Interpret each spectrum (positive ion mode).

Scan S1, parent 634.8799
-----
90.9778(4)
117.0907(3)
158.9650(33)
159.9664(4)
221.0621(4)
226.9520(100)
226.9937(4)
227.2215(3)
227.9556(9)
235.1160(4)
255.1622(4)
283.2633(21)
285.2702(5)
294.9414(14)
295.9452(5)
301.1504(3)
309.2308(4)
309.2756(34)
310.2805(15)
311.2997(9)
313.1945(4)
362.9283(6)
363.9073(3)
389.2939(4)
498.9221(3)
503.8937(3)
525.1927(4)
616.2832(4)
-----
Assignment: Reads as inorganic or metal-containing ion. A better scan would help confirm this. (p = 0.78). Eluted at 2264 s.

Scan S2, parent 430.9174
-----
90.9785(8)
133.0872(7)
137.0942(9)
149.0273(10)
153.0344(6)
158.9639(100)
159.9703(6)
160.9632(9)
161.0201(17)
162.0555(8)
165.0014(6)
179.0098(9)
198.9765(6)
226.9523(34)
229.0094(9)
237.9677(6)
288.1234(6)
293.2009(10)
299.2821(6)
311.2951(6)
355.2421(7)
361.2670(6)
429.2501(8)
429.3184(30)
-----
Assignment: Reads as inorganic or metal-containing ion. (p = 0.80). Eluted at 2265 s.

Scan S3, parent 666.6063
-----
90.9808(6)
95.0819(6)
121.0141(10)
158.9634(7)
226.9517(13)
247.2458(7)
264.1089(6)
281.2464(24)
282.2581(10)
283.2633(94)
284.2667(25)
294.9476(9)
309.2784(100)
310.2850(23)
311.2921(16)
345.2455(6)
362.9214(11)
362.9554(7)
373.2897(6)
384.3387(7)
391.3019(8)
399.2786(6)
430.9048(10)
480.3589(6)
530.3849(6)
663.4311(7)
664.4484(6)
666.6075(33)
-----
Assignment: Likely formula C41H76O5 ([M+NH4]+, ion C41H80NO5+). Class: Glycerolipids. (p = 0.76). Eluted at 2265 s.

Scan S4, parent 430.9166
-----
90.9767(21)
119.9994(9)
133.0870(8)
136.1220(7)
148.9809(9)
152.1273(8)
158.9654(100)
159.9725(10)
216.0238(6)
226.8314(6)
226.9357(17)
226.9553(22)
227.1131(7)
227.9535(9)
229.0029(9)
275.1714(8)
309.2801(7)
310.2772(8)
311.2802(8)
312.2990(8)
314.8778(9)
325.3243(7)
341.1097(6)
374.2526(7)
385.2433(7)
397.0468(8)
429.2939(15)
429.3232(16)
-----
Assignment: Reads as inorganic or metal-containing ion. A better scan would help confirm this. (p = 0.78). Eluted at 2267 s.

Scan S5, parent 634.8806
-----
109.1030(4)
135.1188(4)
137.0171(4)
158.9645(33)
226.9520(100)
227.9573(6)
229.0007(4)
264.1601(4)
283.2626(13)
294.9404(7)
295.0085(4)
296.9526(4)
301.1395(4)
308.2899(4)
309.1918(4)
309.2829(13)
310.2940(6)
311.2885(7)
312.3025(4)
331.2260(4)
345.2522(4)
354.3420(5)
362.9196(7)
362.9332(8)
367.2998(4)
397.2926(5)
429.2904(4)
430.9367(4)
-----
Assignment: Reads as inorganic or metal-containing ion. A better scan would help confirm this. (p = 0.78). Eluted at 2267 s.

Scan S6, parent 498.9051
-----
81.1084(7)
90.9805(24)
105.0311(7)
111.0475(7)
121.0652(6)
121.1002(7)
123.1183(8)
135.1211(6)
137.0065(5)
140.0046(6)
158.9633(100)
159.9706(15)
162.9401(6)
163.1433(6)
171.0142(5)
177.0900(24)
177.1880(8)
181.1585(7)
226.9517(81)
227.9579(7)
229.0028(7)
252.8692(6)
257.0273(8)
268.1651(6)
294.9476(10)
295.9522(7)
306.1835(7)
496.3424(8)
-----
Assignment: Reads as inorganic or metal-containing ion. A better scan would help confirm this. (p = 0.75). Eluted at 2268 s.

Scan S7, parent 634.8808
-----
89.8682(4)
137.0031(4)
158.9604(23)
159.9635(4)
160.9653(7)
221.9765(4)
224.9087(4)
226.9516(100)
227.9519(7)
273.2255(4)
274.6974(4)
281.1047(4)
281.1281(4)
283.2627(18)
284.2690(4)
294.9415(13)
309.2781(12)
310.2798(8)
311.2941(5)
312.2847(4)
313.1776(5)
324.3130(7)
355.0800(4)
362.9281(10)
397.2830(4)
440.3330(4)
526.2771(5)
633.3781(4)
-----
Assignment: Reads as inorganic or metal-containing ion. A better scan would help confirm this. (p = 0.78). Eluted at 2268 s.

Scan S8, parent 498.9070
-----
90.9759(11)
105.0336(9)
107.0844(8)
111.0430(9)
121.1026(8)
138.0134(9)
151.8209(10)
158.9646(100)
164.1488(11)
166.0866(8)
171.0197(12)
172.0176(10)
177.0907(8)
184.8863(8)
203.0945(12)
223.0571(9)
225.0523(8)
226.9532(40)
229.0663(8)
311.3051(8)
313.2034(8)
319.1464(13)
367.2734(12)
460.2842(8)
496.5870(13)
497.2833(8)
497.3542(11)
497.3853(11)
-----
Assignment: Reads as inorganic or metal-containing ion. A better scan would help confirm this. (p = 0.72). Eluted at 2269 s.

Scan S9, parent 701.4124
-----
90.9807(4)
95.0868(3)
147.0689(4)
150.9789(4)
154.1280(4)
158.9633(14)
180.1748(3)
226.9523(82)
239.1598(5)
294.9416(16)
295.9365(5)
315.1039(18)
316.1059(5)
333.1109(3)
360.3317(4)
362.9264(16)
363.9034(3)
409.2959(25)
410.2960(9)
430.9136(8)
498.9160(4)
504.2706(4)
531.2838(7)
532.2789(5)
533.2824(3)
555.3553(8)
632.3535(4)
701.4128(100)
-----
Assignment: Precursor loses C6H10O4 to 555.3553. The ion is C34H62NaO13+. Eluted at 2270 s.

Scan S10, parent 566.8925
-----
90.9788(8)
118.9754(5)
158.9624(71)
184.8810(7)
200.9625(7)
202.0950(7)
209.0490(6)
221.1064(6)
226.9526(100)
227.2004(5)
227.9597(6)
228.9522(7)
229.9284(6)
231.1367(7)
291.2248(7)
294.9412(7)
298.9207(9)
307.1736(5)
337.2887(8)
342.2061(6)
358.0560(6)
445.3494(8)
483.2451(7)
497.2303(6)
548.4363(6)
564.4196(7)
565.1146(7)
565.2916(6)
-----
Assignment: Probably not a sample metabolite as such: salt cluster ion, C8O8F12Na5+. A better scan would help confirm this. (p = 0.84). Eluted at 2271 s.

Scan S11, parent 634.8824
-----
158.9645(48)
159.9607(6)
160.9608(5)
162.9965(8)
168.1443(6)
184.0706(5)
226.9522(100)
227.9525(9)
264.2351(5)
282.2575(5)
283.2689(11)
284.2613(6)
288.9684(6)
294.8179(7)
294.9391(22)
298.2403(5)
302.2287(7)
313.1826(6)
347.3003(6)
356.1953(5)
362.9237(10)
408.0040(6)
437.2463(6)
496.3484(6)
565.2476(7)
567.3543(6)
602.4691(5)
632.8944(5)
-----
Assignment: Reads as inorganic or metal-containing ion. A better scan would help confirm this. (p = 0.77). Eluted at 2272 s.

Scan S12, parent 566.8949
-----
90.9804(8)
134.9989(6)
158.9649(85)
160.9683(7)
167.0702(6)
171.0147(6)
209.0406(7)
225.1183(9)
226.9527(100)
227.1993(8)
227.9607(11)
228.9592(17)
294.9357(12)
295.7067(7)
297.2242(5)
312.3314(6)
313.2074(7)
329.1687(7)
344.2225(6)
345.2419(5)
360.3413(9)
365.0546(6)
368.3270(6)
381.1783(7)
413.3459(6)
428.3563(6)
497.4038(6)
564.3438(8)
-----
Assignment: Probably not a sample metabolite as such: salt cluster ion, C8O8F12Na5+. A better scan would help confirm this. (p = 0.77). Eluted at 2273 s.

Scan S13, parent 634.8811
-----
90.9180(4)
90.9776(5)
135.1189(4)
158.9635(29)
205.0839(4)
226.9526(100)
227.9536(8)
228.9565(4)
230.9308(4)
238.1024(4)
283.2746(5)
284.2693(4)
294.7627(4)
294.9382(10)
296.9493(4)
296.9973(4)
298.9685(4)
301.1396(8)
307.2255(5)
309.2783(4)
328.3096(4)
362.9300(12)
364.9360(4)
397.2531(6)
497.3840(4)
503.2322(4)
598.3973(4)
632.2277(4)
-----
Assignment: Reads as inorganic or metal-containing ion. A better scan would help confirm this. (p = 0.78). Eluted at 2277 s.

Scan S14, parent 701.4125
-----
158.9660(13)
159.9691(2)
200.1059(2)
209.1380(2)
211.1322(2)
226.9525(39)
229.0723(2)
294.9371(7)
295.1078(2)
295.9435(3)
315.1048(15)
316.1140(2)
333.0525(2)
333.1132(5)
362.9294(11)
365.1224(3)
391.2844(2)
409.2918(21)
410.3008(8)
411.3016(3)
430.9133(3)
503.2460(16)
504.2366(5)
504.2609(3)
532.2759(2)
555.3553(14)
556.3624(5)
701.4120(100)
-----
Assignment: Precursor loses C6H10O4 to 555.3553. The ion is C34H62NaO13+. Class: Fatty Acyls. (p = 0.97). Eluted at 2278 s.

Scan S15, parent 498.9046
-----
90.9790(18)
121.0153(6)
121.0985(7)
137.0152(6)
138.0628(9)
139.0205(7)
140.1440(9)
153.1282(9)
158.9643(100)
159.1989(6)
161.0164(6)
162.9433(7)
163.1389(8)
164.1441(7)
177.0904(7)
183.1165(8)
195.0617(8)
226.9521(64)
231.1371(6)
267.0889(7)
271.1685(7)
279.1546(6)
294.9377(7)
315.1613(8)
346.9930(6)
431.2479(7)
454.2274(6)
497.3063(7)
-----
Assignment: Reads as inorganic or metal-containing ion. A better scan would help confirm this. (p = 0.78). Eluted at 2280 s.

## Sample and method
Source: Pseudomonas aeruginosa
Mass spectrometer: maXis
Preparation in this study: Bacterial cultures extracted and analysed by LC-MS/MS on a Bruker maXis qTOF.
Strain: PAO1 phzF2 transposon mutant
Genotype: phzF2 transposon insertion mutant
Dataset: Paeruginosa PAO1 - PhzF2 metabolomics
